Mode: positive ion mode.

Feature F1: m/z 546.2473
big peaks, above 50% of base peak: 332.1475 235.0902 [C8H15N2O6+] 185.0893 187.1065 [C8H15N2O3+]
mid-size peaks, 15-50%: 215.1366 157.0914 230.1151 333.1487
small peaks, below 15%: 142.0789 203.1016 [C8H15N2O4+] 236.0923 188.1108 334.1546 184.1043 315.1377 [C10H23N2O9+] 186.1062 245.0726 181.0903 109.0707 213.0816 [C4H13N4O6+] 314.1331 168.1061 169.1260 155.0847 [C12H11+] 232.1458 [C13H18N3O+] 216.1410 274.1044 296.1364 465.2332 127.0960 [C5H11N4+] 183.1110 233.1277 [C13H17N2O2+] 252.1378 [C17H18NO+] 324.7630 383.1622 543.3259
-> Likely formula C22H35N5O11 ([M+H]+, ion C22H36N5O11+). A better scan would help confirm this. Confidence 0.78. Observed at 110 s.

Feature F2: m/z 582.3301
big peaks, above 50% of base peak: 129.0952 215.1380 [C10H19N2O3+]
mid-size peaks, 15-50%: 582.3315 240.1315 351.1699 [C16H23N4O5+] 465.2474 368.1934 [C16H26N5O5+]
small peaks, below 15%: 195.0726 [C4H11N4O5+] 212.0990 343.2350 259.0981 369.2023 466.2392 180.0788 483.2621 350.1828 230.1591 [C9H20N5O2+] 543.6379 241.0989 335.2417 239.1596 254.1618 358.1797 227.1096 542.9396 116.0578 147.0933 [C9H11N2+] 325.2281 [C21H29N2O+] 333.1572 159.0713 313.1183 225.1324 84.0388 118.0843 244.1475 196.0638
-> Likely formula C26H43N7O8 ([M+H]+, ion C26H44N7O8+). A better scan would help confirm this. Confidence 0.89. Observed at 110 s.
Possible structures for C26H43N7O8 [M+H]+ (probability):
  CC(C)C(NC(=O)C1CCCN1C(=O)C(CCCCN)NC(=O)C(CCC(N)=O)NC(=O)C1CCC(=O)N1)C(=O)O (in silico): 0.14
  not listed: 0.86

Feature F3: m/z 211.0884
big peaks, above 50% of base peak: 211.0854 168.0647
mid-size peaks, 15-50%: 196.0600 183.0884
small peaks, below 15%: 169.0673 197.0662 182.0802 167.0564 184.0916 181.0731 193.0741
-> Best ion formula, uncertain: C13H11N2O+. A better scan would help confirm this. Much of the strong signal is not assigned to this ion. Observed at 112 s.

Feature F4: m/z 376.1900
big peaks, above 50% of base peak: 229.1540 [C11H21N2O3+] 312.1917 239.1398 [C12H19N2O3+] 181.0931
mid-size peaks, 15-50%: 125.0652 153.0958 240.1365 70.0487
small peaks, below 15%: 230.1556 233.1220 341.1490 [C19H21N2O4+ (H2O + NH3 lost)] 220.1454 [C12H18N3O+] 164.0702 [C9H10NO2+] 140.0664 218.0790 199.1061 [C9H15N2O3+] 246.0852 [C12H12N3O3+] 126.0669 155.0711 [C8H11O3+] 294.1925 136.0890 247.1239 [C17H15N2+] 163.1244 [C10H15N2+] 213.0782 345.1636 119.0420 201.0665 [C11H9N2O2+] 227.1298 279.1319 [C14H19N2O4+ (C5H7NO lost)] 135.0859 146.0744 166.0521 132.0590 243.1403 [C16H19O2+] 160.0857 [C9H10N3+] 167.0969
-> Best ion formula, uncertain: C19H26N3O5+. A better scan would help confirm this. Confidence 0.69. Observed at 113 s.
Possible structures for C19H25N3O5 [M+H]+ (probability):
  Pro-Tyr-Pro, O=C(NC(Cc1ccc(O)cc1)C(=O)N1CCCC1C(=O)O)C1CCCN1: 0.24
  not listed: 0.76

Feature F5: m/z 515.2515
big peaks, above 50% of base peak: 302.1334
mid-size peaks, 15-50%: 244.1294 [C10H18N3O4+] 284.1276 155.0805 [C7H11N2O2+]
small peaks, below 15%: 186.1221 226.0865 [C14H12NO2+] 338.1418 415.2198 [C18H31N4O7+] 213.0814 [C4H13N4O6+] 277.1093 300.1599 [C18H22NO3+] 205.0845 207.0854 245.1023 253.1202 130.0449 211.1041 [C5H15N4O5+] 303.1394 288.1570 183.1367 438.1426 177.0717 197.1243 [C5H17N4O4+] 314.0886 [C13H16NO8+] 513.2202 141.1019 [C7H13N2O+] 171.1339 [C6H15N6+] 409.2047 249.1102 302.2411 [C15H32N3O3+] 376.1324 [C14H22N3O9+] 388.2189 [C16H30N5O6+] 441.2032 95.0456 147.0699 173.1075 [C11H13N2+]
-> Likely formula C21H34N6O9 ([M+H]+, ion C21H35N6O9+). A better scan would help confirm this. Confidence 0.74. Observed at 113 s.
Possible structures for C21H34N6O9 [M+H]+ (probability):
  CC(C)C(NC(=O)C(N)CC(N)=O)C(=O)N1CCCC1C(=O)NCC(=O)NC(CCC(=O)O)C(=O)O (in silico): 0.15
  not listed: 0.85

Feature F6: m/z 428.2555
big peaks, above 50% of base peak: 244.1282 [C10H18N3O4+]
mid-size peaks, 15-50%: 147.0733
small peaks, below 15%: 245.1328 227.0982 [C5H15N4O6+] 217.1170 [C9H17N2O4+] 157.1280 130.0466 86.0836 314.1708 [C14H24N3O5+] 148.0739 218.1189 246.1291 211.1436 251.1364 197.1360 213.1213 226.1122 239.1347 116.0219 228.0996 199.1063 110.0647 85.0494 387.2147 301.0992 258.1034 155.1336 202.0891 296.1645 183.1423
-> Likely formula C19H33N5O6 ([M+H]+, ion C19H34N5O6+). A better scan would help confirm this. Confidence 0.82. Observed at 115 s.
Possible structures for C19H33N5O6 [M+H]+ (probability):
  CCC(C)C(NC(=O)C(C)N)C(=O)N1CCCC1C(=O)NC(CCC(N)=O)C(=O)O (in silico): 0.11
  CC(C)CC(NC(=O)C(C)N)C(=O)N1CCCC1C(=O)NC(CCC(N)=O)C(=O)O (in silico): 0.07
  not listed: 0.82

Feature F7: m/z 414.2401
big peaks, above 50% of base peak: 244.1289 [C10H18N3O4+]
mid-size peaks, 15-50%: 147.0698 213.1213 130.0438 245.1323 227.1044
small peaks, below 15%: 70.0494 143.1119 214.1267 171.1438 86.0840 226.1169 116.0643 169.1301 131.0427 199.1086 228.1048 144.1164 256.1411
-> Best ion formula, uncertain: C18H32N5O6+. A better scan would help confirm this. Confidence 0.66. Observed at 116 s.

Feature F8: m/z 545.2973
big peaks, above 50% of base peak: 230.1118 215.1378 [C10H19N2O3+]
mid-size peaks, 15-50%: 316.1848 119.0742 244.1268
small peaks, below 15%: 213.0883 202.1180 [C8H16N3O3+] 216.1425 331.1642 [C13H23N4O6+] 199.1035 [C4H15N4O5+] 287.1310 231.1172 209.0899 438.4762 332.1508 409.2234 152.0240 195.0721 [C4H11N4O5+] 304.1597 [C11H22N5O5+] 429.0775 140.0620 115.1004 87.0423 189.1126 264.0875 208.0681 173.0907 181.1196 447.2486 [C19H35N4O8+ (C4H6N2O lost)] 217.0542 269.1303 286.1479 159.1193 175.0646 217.1322 [C13H17N2O+] 272.1592
-> Likely formula C23H40N6O9 ([M+H]+, ion C23H41N6O9+). A better scan would help confirm this. Confidence 0.72. Observed at 116 s.
Possible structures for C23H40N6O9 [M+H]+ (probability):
  CC(C)C(NC(=O)C1CCCN1C(=O)C(NC(=O)C(CCC(N)=O)NC(=O)C(N)C(C)O)C(C)O)C(=O)O (in silico): 0.11
  not listed: 0.89

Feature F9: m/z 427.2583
big peaks, above 50% of base peak: 314.1710 [C14H24N3O5+] 217.1145
mid-size peaks, 15-50%: 183.1438 244.1350
small peaks, below 15%: 215.1349 296.1668 [C19H22NO2+] 213.0942 70.0510 224.0875 [C6H14N3O6+] 218.1210 197.1241 [C5H17N4O4+] 90.0415 396.2343 211.1416 245.0421 86.0778 167.1462 180.0870 [C6H14NO5+] 96.0362 241.1662 [C11H21N4O2+] 315.1746 332.0276 176.1090 [C11H14NO+] 322.1784 157.1245 184.1079 [C8H14N3O2+] 403.2177 153.0904 [C9H13O2+] 164.1070 [C10H14NO+] 290.1835 332.1437 196.1169 [C7H18NO5+] 226.0923 229.0961 [C13H13N2O2+] 270.1921 274.1566
-> Likely formula C20H34N4O6 ([M+H]+, ion C20H35N4O6+). A better scan would help confirm this. Confidence 0.82. Observed at 119 s.
Possible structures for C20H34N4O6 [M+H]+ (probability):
  CCC(C)C(N)C(=O)N1CCCC1C(=O)N1CCCC1C(=O)NC(C(=O)O)C(C)O (in silico): 0.10
  CC(C)CC(N)C(=O)N1CCCC1C(=O)N1CCCC1C(=O)NC(C(=O)O)C(C)O (in silico): 0.05
  not listed: 0.85

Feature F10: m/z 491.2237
big peaks, above 50% of base peak: 229.1528 [C11H21N2O3+]
mid-size peaks, 15-50%: 182.0410 [C3H8N3O6+] 244.1312 341.1886
small peaks, below 15%: 217.1293 [C8H17N4O3+] 199.0723 215.1375 [C10H19N2O3+] 230.1550 263.0727 246.0449 [C9H12NO5S+] 245.1288 [C14H17N2O2+] 171.0717 296.1204 [C17H18N3S+] 147.0726 427.2231 120.0695 181.0881 [C7H17O3S+] 198.1260 154.0452 360.1245 218.1353 261.1227 312.1934 126.0502 155.0844 153.0620 164.0264 183.0425 221.0626 267.1414 346.1705 136.0616 101.0130 116.0657 342.1915 184.0520
-> Best ion formula, uncertain: C20H35N4O8S+. Confidence 0.64. Observed at 121 s.

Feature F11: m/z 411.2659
big peaks, above 50% of base peak: 213.1212
mid-size peaks, 15-50%: 116.0623
small peaks, below 15%: 214.1242 70.0453 215.1267 171.1487 [C9H19N2O+] 199.1314 172.8639 172.1523 166.0555 403.7037 219.1265 73.0686 117.0677
-> Likely formula C20H34N4O5 ([M+H]+, ion C20H35N4O5+). A better scan would help confirm this. Confidence 0.76. Observed at 122 s.
Possible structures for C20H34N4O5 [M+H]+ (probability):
  CC(C)C(N)C(=O)NC(C(=O)N1CCCC1C(=O)N1CCCC1C(=O)O)C(C)C: 0.49
  not listed: 0.51

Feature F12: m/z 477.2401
big peaks, above 50% of base peak: 229.1534 [C11H21N2O3+]
mid-size peaks, 15-50%: 214.0498 151.0572 [C9H11S+] 168.0562 [C10H6N3+] 150.0484 249.0875 167.0718 230.1544 157.0973 [C7H13N2O2+]
small peaks, below 15%: 378.1218 217.1110 [C8H17N4OS+] 379.1290 [C13H23N4O7S+ (C7H14 lost)] 369.2162 152.0604 169.0647 233.1317 84.0293 231.1566 122.0513 290.1180 [C11H20N3O4S+] 141.0712 [C11H9+] 247.1171 210.1340 [C8H20NO5+] 243.1298 113.0608 [C6H9O2+] 120.0733 197.1280 [C10H17N2O2+] 295.1336 341.1482 358.1802 158.0913 [C6H12N3O2+] 189.0403 261.1223 285.1346 167.1523 [C10H19N2+] 175.1029
-> Likely formula C20H36N4O7S ([M+H]+, ion C20H37N4O7S+). A better scan would help confirm this. Confidence 0.85. Observed at 123 s.
Possible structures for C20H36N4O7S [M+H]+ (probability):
  CCC(C)C(NC(=O)C1CCCN1C(=O)C(CCS(C)=O)NC(=O)C(N)C(C)O)C(=O)O (in silico): 0.07
  CC(C)CC(NC(=O)C1CCCN1C(=O)C(CCS(C)=O)NC(=O)C(N)C(C)O)C(=O)O (in silico): 0.03
  not listed: 0.90

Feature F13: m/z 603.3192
big peaks, above 50% of base peak: 244.1306
mid-size peaks, 15-50%: 197.1232 [C5H17N4O4+] 233.1279 [C13H17N2O2+] 407.1954 169.1285 245.1252 [C9H17N4O4+] 261.1192 [C9H17N4O5+]
small peaks, below 15%: 227.1015 504.2485 [C24H34N5O7+ (C5H9NO lost)] 147.0724 215.1350 360.1892 243.1253 86.0871 478.2026 [C26H28N3O6+] 170.1342 358.1710 [C14H24N5O6+] 322.1023 342.1779 252.0863 481.7355 505.2356 [C23H33N6O7+ (C6H10O lost)] 225.1170 [C6H17N4O5+] 116.0629 199.1274 231.0972 297.0311 102.0461 157.0591 302.1391 408.2070 326.1761 336.1514 129.0578 136.0707 173.1154
-> Best ion formula, uncertain: C29H43N6O8+. Confidence 0.58. Observed at 123 s.
Possible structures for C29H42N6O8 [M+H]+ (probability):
  CC(C)C(N)C(=O)N1CCCC1C(=O)NC(Cc1ccc(O)cc1)C(=O)N1CCCC1C(=O)NC(CCC(N)=O)C(=O)O: 0.39
  not listed: 0.61

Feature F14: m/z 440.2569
big peaks, above 50% of base peak: 212.1004 [C9H14N3O3+]
mid-size peaks, 15-50%: 229.1537 [C11H21N2O3+] 327.1686 [C19H23N2O3+] 196.0598 [C9H10NO4+] 211.1420 [C11H19N2O2+] 167.0789 183.1472 [C10H19N2O+] 230.1082 184.1058 [C8H14N3O2+] 328.1711 [C23H22NO+] 213.0961 310.1409 [C19H20NO3+] 171.0751 [C7H11N2O3+] 116.0623
small peaks, below 15%: 325.1968 195.0720 70.0499 147.1042 286.1581 [C16H20N3O2+] 169.1298 122.0584 [C7H8NO+] 197.1262 [C10H17N2O2+] 86.0850 227.0987 215.1366 [C10H19N2O3+] 98.0520 133.0937 170.0512 300.1769 [C22H22N+] 185.0997 111.0633 245.1218 264.1239 [C14H18NO4+] 129.1013 [C6H13N2O+] 110.0646 251.1158 [C16H15N2O+]
-> Best ion formula, uncertain: C25H34N3O4+. May be an in-source fragment. Confidence 0.64. Observed at 125 s.

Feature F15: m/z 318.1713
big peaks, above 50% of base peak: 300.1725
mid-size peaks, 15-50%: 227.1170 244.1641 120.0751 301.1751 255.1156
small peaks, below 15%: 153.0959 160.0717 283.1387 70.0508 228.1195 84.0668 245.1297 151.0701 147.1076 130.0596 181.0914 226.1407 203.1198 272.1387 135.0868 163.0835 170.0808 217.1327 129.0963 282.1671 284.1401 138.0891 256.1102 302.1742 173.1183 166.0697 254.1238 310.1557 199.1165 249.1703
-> Best ion formula, uncertain: C18H24NO4+. A better scan would help confirm this. Much of the strong signal is not assigned to this ion. Observed at 127 s.

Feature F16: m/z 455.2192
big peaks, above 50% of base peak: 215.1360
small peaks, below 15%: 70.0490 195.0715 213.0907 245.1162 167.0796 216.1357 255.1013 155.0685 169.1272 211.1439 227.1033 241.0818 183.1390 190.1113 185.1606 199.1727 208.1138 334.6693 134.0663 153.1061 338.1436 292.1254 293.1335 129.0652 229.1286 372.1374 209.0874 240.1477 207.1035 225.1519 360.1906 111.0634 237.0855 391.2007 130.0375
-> Best ion formula, uncertain: C20H31N4O8+. A better scan would help confirm this. Much of the strong signal is not assigned to this ion. Observed at 127 s.

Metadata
Species: Pseudomonas aeruginosa
Acquired on: microTOF LC
Study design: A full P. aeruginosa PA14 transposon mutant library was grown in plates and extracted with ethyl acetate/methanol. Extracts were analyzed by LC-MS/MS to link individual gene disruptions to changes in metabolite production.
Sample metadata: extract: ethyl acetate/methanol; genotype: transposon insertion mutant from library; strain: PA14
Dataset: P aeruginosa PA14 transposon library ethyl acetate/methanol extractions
Tags: proteomics
